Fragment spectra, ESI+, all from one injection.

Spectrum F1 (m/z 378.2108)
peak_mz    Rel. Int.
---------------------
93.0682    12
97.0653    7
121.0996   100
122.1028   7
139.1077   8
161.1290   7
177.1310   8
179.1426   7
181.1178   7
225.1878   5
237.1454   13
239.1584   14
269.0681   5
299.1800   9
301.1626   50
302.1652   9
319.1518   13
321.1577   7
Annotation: Ion formula probably C17H32NO8+. This scan alone may not settle the call. Some main peaks are unassigned, so the spectrum may be mixed. Retention 285 s.

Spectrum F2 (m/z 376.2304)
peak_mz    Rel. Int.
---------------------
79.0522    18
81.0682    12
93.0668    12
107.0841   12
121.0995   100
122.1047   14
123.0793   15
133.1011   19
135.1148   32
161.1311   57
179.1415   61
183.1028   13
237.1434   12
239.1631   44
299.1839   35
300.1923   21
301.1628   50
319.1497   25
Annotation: Ion formula probably C18H34NO7+. This scan alone may not settle the call. Retention 286 s.

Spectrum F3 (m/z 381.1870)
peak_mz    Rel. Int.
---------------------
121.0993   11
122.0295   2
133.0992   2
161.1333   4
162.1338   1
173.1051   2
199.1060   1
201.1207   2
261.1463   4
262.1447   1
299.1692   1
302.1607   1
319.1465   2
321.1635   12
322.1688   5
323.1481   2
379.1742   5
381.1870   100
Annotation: Ion formula probably C18H30NaO7+. This scan alone may not settle the call. Retention 287 s.

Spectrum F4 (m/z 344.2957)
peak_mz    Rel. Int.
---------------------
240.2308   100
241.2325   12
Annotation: Ranked ion formulas (unconfirmed): C23H38NO+ (34% of fragment height). Retention 289 s.

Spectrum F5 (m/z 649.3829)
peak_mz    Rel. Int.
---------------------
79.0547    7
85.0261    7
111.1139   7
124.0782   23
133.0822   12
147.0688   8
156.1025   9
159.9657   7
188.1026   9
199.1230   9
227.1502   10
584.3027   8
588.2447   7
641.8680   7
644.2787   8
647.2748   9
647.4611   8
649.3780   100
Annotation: Small ions: 156.1025 C8H14NO2+, 79.0547 C6H7+. Retention 289 s.

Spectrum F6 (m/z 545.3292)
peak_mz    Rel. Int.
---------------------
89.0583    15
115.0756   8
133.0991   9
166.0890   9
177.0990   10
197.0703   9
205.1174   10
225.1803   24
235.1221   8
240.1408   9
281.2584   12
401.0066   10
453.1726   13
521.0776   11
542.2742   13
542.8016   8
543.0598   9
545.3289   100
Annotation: Small ions: 115.0756 C6H11O2+. Retention 291 s.

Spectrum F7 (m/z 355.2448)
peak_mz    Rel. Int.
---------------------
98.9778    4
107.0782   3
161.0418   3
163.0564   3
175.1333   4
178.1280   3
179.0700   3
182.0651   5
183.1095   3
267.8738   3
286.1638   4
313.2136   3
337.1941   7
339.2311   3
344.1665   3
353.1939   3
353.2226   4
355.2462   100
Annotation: Composition C18H36NaO5+; not identified further. Another ion of the same compound would help confirm this. Retention 293 s.

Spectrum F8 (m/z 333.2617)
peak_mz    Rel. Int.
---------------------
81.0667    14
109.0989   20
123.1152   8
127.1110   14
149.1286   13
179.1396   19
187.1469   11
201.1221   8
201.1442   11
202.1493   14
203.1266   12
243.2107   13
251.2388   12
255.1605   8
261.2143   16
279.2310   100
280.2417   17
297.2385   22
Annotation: Composition C18H37O5+; not identified further. This scan alone may not settle the call. Retention 295 s.

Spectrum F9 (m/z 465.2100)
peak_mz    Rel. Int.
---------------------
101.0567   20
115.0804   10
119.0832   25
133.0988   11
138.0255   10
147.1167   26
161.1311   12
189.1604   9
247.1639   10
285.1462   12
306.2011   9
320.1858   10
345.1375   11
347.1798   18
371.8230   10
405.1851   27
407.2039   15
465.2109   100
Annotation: Ion formula probably C22H34NaO9+. This scan alone may not settle the call. Retention 295 s.

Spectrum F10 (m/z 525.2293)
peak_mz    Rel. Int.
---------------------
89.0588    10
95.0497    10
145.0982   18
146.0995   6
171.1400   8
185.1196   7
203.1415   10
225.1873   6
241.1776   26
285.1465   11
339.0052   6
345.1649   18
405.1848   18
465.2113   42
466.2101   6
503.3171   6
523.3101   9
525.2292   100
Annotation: Ion formula probably C24H38NaO11+. Retention 297 s.
Peak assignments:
  89.0588 = C4H9O2+
  95.0497 = C6H7O+
  241.1776 = C12H26NaO3+
  345.1649 = C18H26NaO5+
  525.2292 = C24H38NaO11+ (precursor)

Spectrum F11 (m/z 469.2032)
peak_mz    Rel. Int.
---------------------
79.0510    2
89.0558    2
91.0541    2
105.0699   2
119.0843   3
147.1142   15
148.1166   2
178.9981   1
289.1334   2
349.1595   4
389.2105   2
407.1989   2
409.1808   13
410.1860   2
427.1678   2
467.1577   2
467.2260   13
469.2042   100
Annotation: Ion formula probably C21H34NaO10+. This scan alone may not settle the call. Retention 299 s.
Peak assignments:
  91.0541 = C7H7+
  105.0699 = C8H9+
  119.0843 = C9H11+
  349.1595 = C17H26NaO6+
  409.1808 = C19H30NaO8+ (C2H4O2 lost)
  469.2042 = C21H34NaO10+ (precursor)

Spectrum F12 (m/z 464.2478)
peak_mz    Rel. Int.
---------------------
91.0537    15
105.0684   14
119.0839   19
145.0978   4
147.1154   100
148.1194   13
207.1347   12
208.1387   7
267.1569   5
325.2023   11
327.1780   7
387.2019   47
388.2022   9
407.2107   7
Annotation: Ion formula probably C21H38NO10+. This scan alone may not settle the call. Retention 299 s.

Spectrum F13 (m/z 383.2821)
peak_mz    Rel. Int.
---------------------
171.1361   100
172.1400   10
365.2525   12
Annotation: Ranked ion formulas (unconfirmed): C23H35N4O+ (61% of fragment height). Retention 300 s.

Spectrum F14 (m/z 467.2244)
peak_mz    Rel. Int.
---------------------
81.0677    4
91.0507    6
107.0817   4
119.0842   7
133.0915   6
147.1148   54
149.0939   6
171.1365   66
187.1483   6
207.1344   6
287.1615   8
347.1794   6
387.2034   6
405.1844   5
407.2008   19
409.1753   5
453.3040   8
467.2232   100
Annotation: Ion formula probably C22H36NaO9+. This scan alone may not settle the call. Retention 301 s.
Peak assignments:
  149.0939 = C8H14NaO+
  171.1365 = C10H19O2+
  187.1483 = C14H19+
  207.1344 = C11H20NaO2+
  287.1615 = C16H24NaO3+
  407.2008 = C20H32NaO7+ (C2H4O2 lost)
  467.2232 = C22H36NaO9+ (precursor)

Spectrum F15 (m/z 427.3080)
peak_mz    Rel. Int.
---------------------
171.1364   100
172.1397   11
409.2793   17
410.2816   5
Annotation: Ranked ion formulas (unconfirmed): C25H39N4O2+ (62% of fragment height). Retention 302 s.

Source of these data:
Organism or sample type: Homo sapiens
MS platform: maXis
Preparation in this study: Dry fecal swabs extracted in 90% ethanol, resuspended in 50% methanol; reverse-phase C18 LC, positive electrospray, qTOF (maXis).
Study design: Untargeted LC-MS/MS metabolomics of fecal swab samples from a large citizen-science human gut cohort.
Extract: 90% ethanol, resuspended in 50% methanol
Material: feces
Clinical group: unhealthy (not otherwise specified)
Data set: AmericanGut3K dataset
